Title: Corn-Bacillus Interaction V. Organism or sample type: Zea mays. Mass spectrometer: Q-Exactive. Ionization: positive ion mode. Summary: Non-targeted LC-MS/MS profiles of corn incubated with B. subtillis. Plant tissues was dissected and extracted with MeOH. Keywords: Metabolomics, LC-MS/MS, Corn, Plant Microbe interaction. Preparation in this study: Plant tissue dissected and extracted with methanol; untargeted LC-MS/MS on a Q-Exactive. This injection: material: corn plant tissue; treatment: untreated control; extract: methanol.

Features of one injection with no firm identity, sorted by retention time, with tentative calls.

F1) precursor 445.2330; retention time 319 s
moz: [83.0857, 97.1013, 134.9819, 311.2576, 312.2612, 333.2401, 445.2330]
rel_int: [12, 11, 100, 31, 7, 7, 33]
Ion C20H39NaO7P+, likely [M+Na]+ of C20H39O7P; structure open. Estimated probability 0.82.
Chance of each structure for C20H39O7P [M+Na]+: 12% CCCCCCC=CCCCCCCCC(=O)OCC(O)COP(=O)(O)OC (in silico); 88% none of these
Peak formulas, by exact mass: m/z 83.0857 C6H11+; m/z 97.1013 C7H13+; m/z 134.9819 CH5NaO4P+; m/z 333.2401 C19H34NaO3+; m/z 445.2330 precursor

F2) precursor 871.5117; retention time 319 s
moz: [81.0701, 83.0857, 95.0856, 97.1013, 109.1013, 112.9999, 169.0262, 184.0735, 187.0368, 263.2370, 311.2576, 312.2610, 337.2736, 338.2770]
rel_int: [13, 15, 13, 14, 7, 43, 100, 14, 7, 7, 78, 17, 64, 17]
Best ion formula, uncertain: C40H82NaO14P2+. A better scan would help confirm this. Estimated probability 0.67.
Chance of each structure for C20H41O7P [2M+Na]+: 30% CCCCCCCCCCCCCCCC(=O)OCC(O)COP(=O)(O)OC; 70% none of these
Peak formulas, by exact mass: m/z 81.0701 C6H9+; m/z 83.0857 C6H11+; m/z 95.0856 C7H11+; m/z 97.1013 C7H13+; m/z 109.1013 C8H13+; m/z 184.0735 C9H12O4+•; m/z 263.2370 C18H31O+

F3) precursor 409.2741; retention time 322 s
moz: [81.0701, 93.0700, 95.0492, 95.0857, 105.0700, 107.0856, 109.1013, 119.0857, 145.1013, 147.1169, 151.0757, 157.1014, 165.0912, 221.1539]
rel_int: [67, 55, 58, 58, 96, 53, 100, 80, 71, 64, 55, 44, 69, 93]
Ion C27H37O3+, likely [M+H]+ of C27H36O3; structure open. Estimated probability 0.80.
Chance of each structure for C27H36O3 [M+H]+: 23% Apo-10'-violaxanthal, CC(C=CC=O)=CC=CC=C(C)C=CC=C(C)C=CC12OC1(C)CC(O)CC2(C)C; 5% CC(C=CC=O)=CC=CC=C(C)C=CC=C(C)C1C=C2C(C)(C)CC(O)CC2(C)O1 (in silico); 3% CC(=O)CCCC(C)(C)C(=O)C=CC(C)=CC=CC(C)=CC=CC=C(C)C=CC=O; 69% none of these
Peak formulas, by exact mass: m/z 81.0701 C6H9+; m/z 93.0700 C7H9+; m/z 95.0492 C6H7O+; m/z 95.0857 C7H11+; m/z 105.0700 C8H9+; m/z 107.0856 C8H11+; m/z 109.1013 C8H13+; m/z 119.0857 C9H11+; m/z 145.1013 C11H13+; m/z 147.1169 C11H15+; m/z 151.0757 C9H11O2+; m/z 157.1014 C12H13+; m/z 165.0912 C10H13O2+; m/z 221.1539 C14H21O2+

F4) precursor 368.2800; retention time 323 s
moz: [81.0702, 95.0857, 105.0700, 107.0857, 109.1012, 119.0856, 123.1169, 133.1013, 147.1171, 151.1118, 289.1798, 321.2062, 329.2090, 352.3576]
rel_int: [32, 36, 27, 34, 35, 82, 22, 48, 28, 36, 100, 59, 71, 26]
Ion C21H38NO4+, likely [M+NH4]+ of C21H34O4; structure open. Estimated probability 0.77.
Peak formulas, by exact mass: m/z 81.0702 C6H9+; m/z 95.0857 C7H11+; m/z 105.0700 C8H9+; m/z 107.0857 C8H11+; m/z 109.1012 C8H13+; m/z 119.0856 C9H11+; m/z 123.1169 C9H15+; m/z 133.1013 C10H13+; m/z 147.1171 C11H15+; m/z 151.1118 C10H15O+

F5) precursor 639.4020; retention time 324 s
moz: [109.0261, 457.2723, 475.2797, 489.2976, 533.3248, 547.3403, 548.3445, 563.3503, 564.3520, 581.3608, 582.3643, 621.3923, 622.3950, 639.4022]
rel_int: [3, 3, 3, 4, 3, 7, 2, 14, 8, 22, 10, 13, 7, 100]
Ion C40H56NaO5+, likely [M+Na]+ of C40H56O5; structure open. Estimated probability 0.80.
Peak formulas, by exact mass: m/z 109.0261 C4H6NaO2+; m/z 475.2797 C29H40NaO4+; m/z 621.3923 C40H54NaO4+ (H2O lost); m/z 639.4022 precursor

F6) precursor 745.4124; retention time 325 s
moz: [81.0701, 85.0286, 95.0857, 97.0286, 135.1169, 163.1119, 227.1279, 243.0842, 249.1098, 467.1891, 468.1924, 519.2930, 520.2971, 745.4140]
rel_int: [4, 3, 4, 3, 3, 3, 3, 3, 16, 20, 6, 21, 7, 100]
Best ion formula, uncertain: C39H62NaO12+. Estimated probability 0.59.
Peak formulas, by exact mass: m/z 81.0701 C6H9+; m/z 85.0286 C4H5O2+; m/z 95.0857 C7H11+; m/z 97.0286 C5H5O2+; m/z 135.1169 C10H15+; m/z 163.1119 C11H15O+; m/z 227.1279 C12H19O4+; m/z 243.0842 C9H16NaO6+; m/z 249.1098 C12H18NaO4+; m/z 745.4140 precursor

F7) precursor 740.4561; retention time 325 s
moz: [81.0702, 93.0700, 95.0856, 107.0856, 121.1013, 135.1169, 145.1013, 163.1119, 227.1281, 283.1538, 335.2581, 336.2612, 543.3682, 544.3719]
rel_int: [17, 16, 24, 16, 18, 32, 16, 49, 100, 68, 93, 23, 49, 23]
Best ion formula, uncertain: C39H66NO12+. Estimated probability 0.64.
Peak formulas, by exact mass: m/z 81.0702 C6H9+; m/z 93.0700 C7H9+; m/z 95.0856 C7H11+; m/z 107.0856 C8H11+; m/z 135.1169 C10H15+; m/z 145.1013 C11H13+; m/z 163.1119 C11H15O+; m/z 227.1281 C12H19O4+; m/z 283.1538 C15H23O5+; m/z 335.2581 C21H35O3+; m/z 543.3682 C33H51O6+

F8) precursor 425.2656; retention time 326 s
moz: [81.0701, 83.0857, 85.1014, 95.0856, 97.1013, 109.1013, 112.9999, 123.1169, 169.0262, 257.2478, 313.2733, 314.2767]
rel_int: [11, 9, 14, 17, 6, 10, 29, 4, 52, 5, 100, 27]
[M+H]+ of C20H41O7P; a weak lead is CCCCCCCCCCCCCCCC(=O)OCC(O)COP(=O)(O)OC or something close to it. Class: Glycerophospholipids. Estimated probability 0.62.
Chance of each structure for C20H41O7P [M+H]+: 62% CCCCCCCCCCCCCCCC(=O)OCC(O)COP(=O)(O)OC; 5% CCCCCCCCCCCCCCCC(=O)OC(CO)COP(=O)(O)OC (in silico); 33% none of these
Peak formulas, by exact mass: m/z 81.0701 C6H9+; m/z 83.0857 C6H11+; m/z 85.1014 C6H13+; m/z 95.0856 C7H11+; m/z 97.1013 C7H13+; m/z 109.1013 C8H13+; m/z 112.9999 CH6O4P+; m/z 123.1169 C9H15+; m/z 169.0262 C4H10O5P+; m/z 257.2478 C16H33O2+; m/z 313.2733 C19H37O3+

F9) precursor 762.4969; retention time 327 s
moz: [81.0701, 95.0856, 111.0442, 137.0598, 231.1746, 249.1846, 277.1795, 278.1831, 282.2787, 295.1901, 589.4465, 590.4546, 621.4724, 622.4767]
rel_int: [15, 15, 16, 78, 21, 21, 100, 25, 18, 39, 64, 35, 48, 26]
Fragments with one fitting formula: 95.0856 C7H11+, 81.0701 C6H9+.

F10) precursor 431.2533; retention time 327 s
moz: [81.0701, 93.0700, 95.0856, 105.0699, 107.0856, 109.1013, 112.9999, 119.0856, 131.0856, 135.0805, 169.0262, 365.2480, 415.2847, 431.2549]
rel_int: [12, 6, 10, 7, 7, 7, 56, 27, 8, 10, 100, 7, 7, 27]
Fragments with one fitting formula: 131.0856 C10H11+, 119.0856 C9H11+, 109.1013 C8H13+, 107.0856 C8H11+, 105.0699 C8H9+, 95.0856 C7H11+, 93.0700 C7H9+, 81.0701 C6H9+.

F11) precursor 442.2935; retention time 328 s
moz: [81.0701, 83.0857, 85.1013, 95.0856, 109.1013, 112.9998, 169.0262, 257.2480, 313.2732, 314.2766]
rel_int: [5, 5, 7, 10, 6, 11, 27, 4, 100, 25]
[M+NH4]+ of C20H41O7P; a weak lead is CCCCCCCCCCCCCCCC(=O)OCC(O)COP(=O)(O)OC or something close to it. Estimated probability 0.53.
Chance of each structure for C20H41O7P [M+NH4]+: 53% CCCCCCCCCCCCCCCC(=O)OCC(O)COP(=O)(O)OC; 3% CCCCCCCCCCCCCCCC(=O)OC(CO)COP(=O)(O)OC (in silico); 44% none of these
Peak formulas, by exact mass: m/z 81.0701 C6H9+; m/z 83.0857 C6H11+; m/z 85.1013 C6H13+; m/z 95.0856 C7H11+; m/z 109.1013 C8H13+; m/z 112.9998 CH6O4P+; m/z 169.0262 C4H10O5P+; m/z 257.2480 C16H33O2+; m/z 313.2732 C19H37O3+

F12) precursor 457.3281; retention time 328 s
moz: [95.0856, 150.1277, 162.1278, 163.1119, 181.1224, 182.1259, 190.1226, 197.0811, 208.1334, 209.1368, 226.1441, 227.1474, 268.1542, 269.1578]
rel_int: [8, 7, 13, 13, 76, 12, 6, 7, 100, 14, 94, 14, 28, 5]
Best ion formula, uncertain: C24H45N2O6+. Estimated probability 0.62.
Peak formulas, by exact mass: m/z 95.0856 C7H11+; m/z 150.1277 C10H16N+; m/z 162.1278 C11H16N+; m/z 163.1119 C11H15O+; m/z 181.1224 C11H17O2+; m/z 190.1226 C12H16NO+; m/z 197.0811 C10H13O4+; m/z 208.1334 C12H18NO2+; m/z 226.1441 C12H20NO3+; m/z 268.1542 C14H22NO4+

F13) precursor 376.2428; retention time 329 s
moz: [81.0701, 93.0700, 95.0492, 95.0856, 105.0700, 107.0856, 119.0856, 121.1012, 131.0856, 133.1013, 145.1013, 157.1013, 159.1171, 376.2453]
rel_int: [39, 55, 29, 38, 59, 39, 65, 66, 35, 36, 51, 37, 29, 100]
Fragments with one fitting formula: 159.1171 C12H15+, 157.1013 C12H13+, 145.1013 C11H13+, 133.1013 C10H13+, 131.0856 C10H11+, 119.0856 C9H11+, 107.0856 C8H11+, 105.0700 C8H9+, 95.0856 C7H11+, 93.0700 C7H9+, 81.0701 C6H9+. Tentative formulas, best first: C21H34N3OS+ 0.10.

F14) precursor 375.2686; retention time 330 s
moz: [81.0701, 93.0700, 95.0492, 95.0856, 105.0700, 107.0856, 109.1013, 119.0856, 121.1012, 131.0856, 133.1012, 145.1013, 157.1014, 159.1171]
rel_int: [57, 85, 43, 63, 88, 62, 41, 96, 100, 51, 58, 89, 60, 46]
Best ion formula, uncertain: C27H35O+. Estimated probability 0.74.
Chance of each structure: 13% 3-hydroxy-10'-apo-alpha-carotenal, CC(C=CC=O)=CC=CC=C(C)C=CC=C(C)C=CC1C(C)=CC(O)CC1(C)C as [M+H-H2O]+; 9% CC(C=CC=O)=CC=CC=C(C)C=CC=C(C)C=CC1C(C)=CC=CC1(C)C as [M+H]+ (in silico); 78% none of these
Peak formulas, by exact mass: m/z 81.0701 C6H9+; m/z 93.0700 C7H9+; m/z 95.0492 C6H7O+; m/z 95.0856 C7H11+; m/z 105.0700 C8H9+; m/z 107.0856 C8H11+; m/z 109.1013 C8H13+; m/z 119.0856 C9H11+; m/z 131.0856 C10H11+; m/z 133.1012 C10H13+; m/z 145.1013 C11H13+; m/z 157.1014 C12H13+; m/z 159.1171 C12H15+

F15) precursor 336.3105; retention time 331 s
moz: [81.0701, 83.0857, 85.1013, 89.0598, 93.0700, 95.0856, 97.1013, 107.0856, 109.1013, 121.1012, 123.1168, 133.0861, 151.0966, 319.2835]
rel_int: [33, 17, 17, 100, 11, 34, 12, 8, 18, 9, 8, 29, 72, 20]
Likely Triethylene Glycol Monododecyl Ether, CCCCCCCCCCCCOCCOCCOCCO or a close isomer (C18H38O4, [M+NH4]+). Estimated probability 0.78.
Chance of each structure for C18H38O4 [M+NH4]+: 78% Triethylene Glycol Monododecyl Ether, CCCCCCCCCCCCOCCOCCOCCO; 3% 2-[2-[2-(3-methylundecoxy)ethoxy]ethoxy]ethanol, CCCCCCCCC(C)CCOCCOCCOCCO; 19% none of these
Peak formulas, by exact mass: m/z 81.0701 C6H9+; m/z 83.0857 C6H11+; m/z 85.1013 C6H13+; m/z 93.0700 C7H9+; m/z 95.0856 C7H11+; m/z 97.1013 C7H13+; m/z 107.0856 C8H11+; m/z 109.1013 C8H13+; m/z 123.1168 C9H15+; m/z 151.0966 C6H15O4+; m/z 319.2835 C18H39O4+ (NH3 lost)

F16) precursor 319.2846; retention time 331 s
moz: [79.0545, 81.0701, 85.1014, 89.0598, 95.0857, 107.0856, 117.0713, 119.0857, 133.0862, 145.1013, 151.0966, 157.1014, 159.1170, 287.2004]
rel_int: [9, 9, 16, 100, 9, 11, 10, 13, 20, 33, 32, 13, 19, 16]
[M+H]+ of C18H38O4; a weak lead is Triethylene Glycol Monododecyl Ether, CCCCCCCCCCCCOCCOCCOCCO or something close to it. This ion alone may not settle the call. Estimated probability 0.56.
Peak formulas, by exact mass: m/z 79.0545 C6H7+; m/z 81.0701 C6H9+; m/z 85.1014 C6H13+; m/z 95.0857 C7H11+; m/z 107.0856 C8H11+; m/z 119.0857 C9H11+; m/z 151.0966 C6H15O4+

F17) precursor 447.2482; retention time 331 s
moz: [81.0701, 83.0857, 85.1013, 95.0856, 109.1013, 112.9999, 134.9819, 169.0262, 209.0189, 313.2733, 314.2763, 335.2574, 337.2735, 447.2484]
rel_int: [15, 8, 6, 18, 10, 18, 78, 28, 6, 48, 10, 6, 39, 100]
[M+Na]+ of C20H41O7P; a weak lead is CCCCCCCCCCCCCCCC(=O)OCC(O)COP(=O)(O)OC or something close to it. Class: Glycerophospholipids. Estimated probability 0.52.
Chance of each structure for C20H41O7P [M+Na]+: 41% CCCCCCCCCCCCCCCC(=O)OCC(O)COP(=O)(O)OC; 3% CCCCCCCCCCCCCCCC(=O)OC(CO)COP(=O)(O)OC (in silico); 56% none of these
Peak formulas, by exact mass: m/z 81.0701 C6H9+; m/z 83.0857 C6H11+; m/z 85.1013 C6H13+; m/z 95.0856 C7H11+; m/z 109.1013 C8H13+; m/z 134.9819 CH5NaO4P+; m/z 209.0189 C4H11NaO6P+; m/z 313.2733 C19H37O3+; m/z 335.2574 C19H36NaO3+; m/z 337.2735 C19H38NaO3+; m/z 447.2484 precursor

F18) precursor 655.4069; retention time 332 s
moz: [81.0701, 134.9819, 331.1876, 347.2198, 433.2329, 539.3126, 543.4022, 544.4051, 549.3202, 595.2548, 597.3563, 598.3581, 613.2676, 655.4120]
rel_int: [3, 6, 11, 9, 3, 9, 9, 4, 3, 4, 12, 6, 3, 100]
Fragments with one fitting formula: 81.0701 C6H9+.

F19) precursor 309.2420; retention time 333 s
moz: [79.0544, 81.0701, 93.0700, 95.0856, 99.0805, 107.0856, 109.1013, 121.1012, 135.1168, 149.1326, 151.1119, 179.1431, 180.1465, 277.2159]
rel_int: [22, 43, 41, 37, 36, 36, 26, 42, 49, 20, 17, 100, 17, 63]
Tentatively the lipid FA 18:3;O methyl ester (C19H32O3, [M+H]+). Estimated probability 0.63.
Peak formulas, by exact mass: m/z 79.0544 C6H7+; m/z 81.0701 C6H9+; m/z 93.0700 C7H9+; m/z 95.0856 C7H11+; m/z 99.0805 C6H11O+; m/z 107.0856 C8H11+; m/z 109.1013 C8H13+; m/z 135.1168 C10H15+; m/z 149.1326 C11H17+; m/z 151.1119 C10H15O+; m/z 179.1431 C12H19O+; m/z 277.2159 C18H29O2+ (CH4O lost)

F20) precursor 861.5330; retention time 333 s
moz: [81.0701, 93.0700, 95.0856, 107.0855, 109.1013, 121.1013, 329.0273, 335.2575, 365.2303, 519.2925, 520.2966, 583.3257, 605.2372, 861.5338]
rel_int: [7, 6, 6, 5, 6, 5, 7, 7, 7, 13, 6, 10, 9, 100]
Ion C46H78NaO13+, likely [M+Na]+ of C46H78O13; structure open. A better scan would help confirm this. Estimated probability 0.87.
Peak formulas, by exact mass: m/z 81.0701 C6H9+; m/z 93.0700 C7H9+; m/z 95.0856 C7H11+; m/z 107.0855 C8H11+; m/z 109.1013 C8H13+; m/z 519.2925 C27H44NaO8+; m/z 583.3257 C32H48NaO8+; m/z 861.5338 precursor

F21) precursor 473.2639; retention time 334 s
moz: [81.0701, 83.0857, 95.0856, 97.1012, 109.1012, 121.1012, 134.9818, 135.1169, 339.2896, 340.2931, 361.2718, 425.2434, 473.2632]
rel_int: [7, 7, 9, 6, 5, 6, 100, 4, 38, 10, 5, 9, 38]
[M+Na]+ of C22H43O7P; a weak lead is CCCCCCCCC=CCCCCCCCC(=O)OCC(O)COP(=O)(O)OC or something close to it. Class: Glycerophospholipids. Estimated probability 0.52.
Chance of each structure for C22H43O7P [M+Na]+: 36% CCCCCCCCC=CCCCCCCCC(=O)OCC(O)COP(=O)(O)OC; 16% CCCCCCCCC=CCCCCCCCC(=O)OC(CO)COP(=O)(O)OC; 48% none of these
Peak formulas, by exact mass: m/z 81.0701 C6H9+; m/z 83.0857 C6H11+; m/z 95.0856 C7H11+; m/z 97.1012 C7H13+; m/z 109.1012 C8H13+; m/z 134.9818 CH5NaO4P+; m/z 135.1169 C10H15+; m/z 339.2896 C21H39O3+; m/z 361.2718 C21H38NaO3+; m/z 425.2434 C21H39NaO5P+ (CH4O2 lost); m/z 473.2632 precursor

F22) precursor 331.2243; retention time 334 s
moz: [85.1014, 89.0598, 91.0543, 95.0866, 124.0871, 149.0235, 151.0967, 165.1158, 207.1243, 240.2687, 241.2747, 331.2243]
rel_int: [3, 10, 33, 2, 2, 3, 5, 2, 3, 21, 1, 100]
Tentatively the lipid FA 18:3;O methyl ester (C19H32O3, [M+Na]+). This ion alone may not settle the call. Estimated probability 0.60.
Peak formulas, by exact mass: m/z 85.1014 C6H13+; m/z 91.0543 C7H7+; m/z 95.0866 C7H11+; m/z 331.2243 precursor

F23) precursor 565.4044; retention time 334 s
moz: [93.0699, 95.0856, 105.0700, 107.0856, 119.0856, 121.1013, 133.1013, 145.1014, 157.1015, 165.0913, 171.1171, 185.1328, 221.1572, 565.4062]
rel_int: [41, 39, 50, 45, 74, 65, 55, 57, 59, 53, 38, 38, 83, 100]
Ion formula C40H53O2+; adduct and structure open. Class: Prenol lipids. Estimated probability 0.99.
Chance of each structure for C40H52O2 [M+H]+: 7% Alloxanthin, CC(C#CC1=C(C)CC(O)CC1(C)C)=CC=CC(C)=CC=CC=C(C)C=CC=C(C)C#CC1=C(C)CC(O)CC1(C)C; 3% CC(C#CC1=C(C)C=CCC1(C)C)=CC=CC(C)=CC=CC=C(C)C=CC=C(C)C=CC12OC(CC1(C)C)CC2(C)O (in silico); 90% none of these
Peak formulas, by exact mass: m/z 93.0699 C7H9+; m/z 95.0856 C7H11+; m/z 105.0700 C8H9+; m/z 107.0856 C8H11+; m/z 119.0856 C9H11+; m/z 133.1013 C10H13+; m/z 145.1014 C11H13+; m/z 157.1015 C12H13+; m/z 165.0913 C10H13O2+; m/z 171.1171 C13H15+; m/z 185.1328 C14H17+; m/z 565.4062 precursor

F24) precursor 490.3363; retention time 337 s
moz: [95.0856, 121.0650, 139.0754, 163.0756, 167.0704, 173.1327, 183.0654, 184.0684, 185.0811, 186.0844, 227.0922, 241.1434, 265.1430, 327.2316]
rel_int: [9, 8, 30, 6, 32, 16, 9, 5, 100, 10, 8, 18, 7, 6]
Ion C25H48NO8+, likely [M+NH4]+ of C25H44O8; structure open. Estimated probability 0.89.
Peak formulas, by exact mass: m/z 95.0856 C7H11+; m/z 121.0650 C8H9O+; m/z 139.0754 C8H11O2+; m/z 163.0756 C10H11O2+; m/z 167.0704 C9H11O3+; m/z 173.1327 C13H17+; m/z 183.0654 C9H11O4+; m/z 185.0811 C9H13O4+; m/z 227.0922 C11H15O5+; m/z 241.1434 C13H21O4+; m/z 265.1430 C15H21O4+; m/z 327.2316 C22H31O2+

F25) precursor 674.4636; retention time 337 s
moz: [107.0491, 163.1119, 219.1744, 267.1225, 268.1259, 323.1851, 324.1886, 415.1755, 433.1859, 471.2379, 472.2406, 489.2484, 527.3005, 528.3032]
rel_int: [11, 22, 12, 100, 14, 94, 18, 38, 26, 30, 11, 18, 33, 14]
Likely CC(C)(C)c1cc(CCC(=O)OCC(CO)(CO)COC(=O)CCc2cc(C(C)(C)C)c(O)c(C(C)(C)C)c2)cc(C(C)(C)C)c1O (C39H60O8, [M+NH4]+). Class: Benzene and substituted derivatives. Estimated probability 0.76.
Chance of each structure for C39H60O8 [M+NH4]+: 76% CC(C)(C)c1cc(CCC(=O)OCC(CO)(CO)COC(=O)CCc2cc(C(C)(C)C)c(O)c(C(C)(C)C)c2)cc(C(C)(C)C)c1O; 24% none of these
Peak formulas, by exact mass: m/z 107.0491 C7H7O+ hydroxybenzyl; m/z 163.1119 C11H15O+; m/z 219.1744 C15H23O+ (*Cc1cc(C(C)(C)C)c(O)c(C(C)(C)C)c1); m/z 267.1225 C14H19O5+; m/z 323.1851 C18H27O5+; m/z 433.1859 C23H29O8+; m/z 489.2484 C27H37O8+

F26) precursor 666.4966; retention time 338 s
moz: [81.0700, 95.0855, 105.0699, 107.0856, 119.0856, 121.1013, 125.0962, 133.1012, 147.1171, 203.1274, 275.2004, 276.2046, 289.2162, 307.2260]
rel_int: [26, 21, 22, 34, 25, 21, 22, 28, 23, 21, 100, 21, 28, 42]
Fragments with one fitting formula: 147.1171 C11H15+, 133.1012 C10H13+, 119.0856 C9H11+, 107.0856 C8H11+, 105.0699 C8H9+, 95.0855 C7H11+, 81.0700 C6H9+. Tentative formulas, best first: C38H68NO8+ 0.46.

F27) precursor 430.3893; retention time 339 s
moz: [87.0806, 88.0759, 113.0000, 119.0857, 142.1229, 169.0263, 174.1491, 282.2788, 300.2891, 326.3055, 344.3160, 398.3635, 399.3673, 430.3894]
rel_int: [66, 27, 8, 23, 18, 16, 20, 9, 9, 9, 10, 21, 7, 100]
Best ion formula, uncertain: C25H52NO4+. Estimated probability 0.59.
Peak formulas, by exact mass: m/z 87.0806 C5H11O+; m/z 88.0759 C4H10NO+; m/z 119.0857 C9H11+; m/z 142.1229 C8H16NO+; m/z 174.1491 C9H20NO2+; m/z 282.2788 C18H36NO+; m/z 300.2891 C18H38NO2+; m/z 326.3055 C20H40NO2+; m/z 344.3160 C20H42NO3+ (C5H10O lost); m/z 398.3635 C24H48NO3+ (CH4O lost); m/z 430.3894 precursor

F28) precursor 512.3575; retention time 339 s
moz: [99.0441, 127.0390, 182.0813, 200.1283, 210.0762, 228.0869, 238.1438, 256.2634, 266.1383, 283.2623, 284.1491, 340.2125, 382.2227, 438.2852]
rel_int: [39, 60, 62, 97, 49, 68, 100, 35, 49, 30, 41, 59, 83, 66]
Best ion formula, uncertain: C28H50NO7+. Estimated probability 0.64.
Peak formulas, by exact mass: m/z 99.0441 C5H7O2+; m/z 127.0390 C6H7O3+; m/z 182.0813 C9H12NO3+; m/z 200.1283 C10H18NO3+; m/z 210.0762 C10H12NO4+; m/z 228.0869 C10H14NO5+; m/z 238.1438 C13H20NO3+; m/z 256.2634 C16H34NO+; m/z 266.1383 C14H20NO4+; m/z 283.2623 C18H35O2+; m/z 284.1491 C14H22NO5+; m/z 340.2125 C18H30NO5+; m/z 382.2227 C20H32NO6+; m/z 438.2852 C24H40NO6+ (C4H10O lost)

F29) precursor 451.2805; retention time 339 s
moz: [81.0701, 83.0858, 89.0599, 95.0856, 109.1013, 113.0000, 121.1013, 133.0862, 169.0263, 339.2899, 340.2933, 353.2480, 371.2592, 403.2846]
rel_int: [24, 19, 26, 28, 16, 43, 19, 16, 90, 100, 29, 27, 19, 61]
Ion C22H44O7P+, likely [M+H]+ of C22H43O7P; structure open. Class: Glycerophospholipids. A better scan would help confirm this. Estimated probability 0.81.
Chance of each structure for C22H43O7P [M+H]+: 44% CCCCCCCCC=CCCCCCCCC(=O)OCC(O)COP(=O)(O)OC; 6% CCCCCCCCC=CCCCCCCCC(=O)OC(CO)COP(=O)(O)OC; 50% none of these
Peak formulas, by exact mass: m/z 81.0701 C6H9+; m/z 83.0858 C6H11+; m/z 89.0599 C4H9O2+; m/z 95.0856 C7H11+; m/z 109.1013 C8H13+; m/z 113.0000 CH6O4P+; m/z 133.0862 C6H13O3+; m/z 169.0263 C4H10O5P+; m/z 339.2899 C21H39O3+
